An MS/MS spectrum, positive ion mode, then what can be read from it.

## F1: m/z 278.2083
strong (>30%): 278.2090 [C15H29NNaO2+ (precursor)]
medium (5-30%): 80.9481 81.0701 [C6H9+] 95.0857 [C7H11+] 107.0857 [C8H11+] 119.0854 [C9H11+] 121.1014 [C9H13+] 123.1168 [C9H15+] 133.0649 149.0233 165.1276 [C11H17O+]
weak (<5%): 67.0548 [C5H7+] 69.0339 [C4H5O+] 69.0702 [C5H9+] 71.0858 [C5H11+] 93.0700 [C7H9+] 95.0494 [C6H7O+] 99.0808 [C6H11O+] 109.1014 [C8H13+] 129.0545 135.0808 [C9H11O+] 135.1169 [C10H15+] 137.0961 [C9H13O+] 149.0969 [C10H13O+] 149.1322 [C11H17+] 159.1176 [C12H15+] 163.1119 219.0591
Annotation: Best ion formula, uncertain: C15H29NNaO2+. This ion alone may not settle the call. Eluted at 229 s.

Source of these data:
Source given for the study: environmental samples
Acquired on: Q Exactive
Preparation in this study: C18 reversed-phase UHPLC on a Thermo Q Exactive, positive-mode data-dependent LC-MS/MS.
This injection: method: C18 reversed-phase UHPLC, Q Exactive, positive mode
Dataset: EMP 500 Metabolomics
Accession: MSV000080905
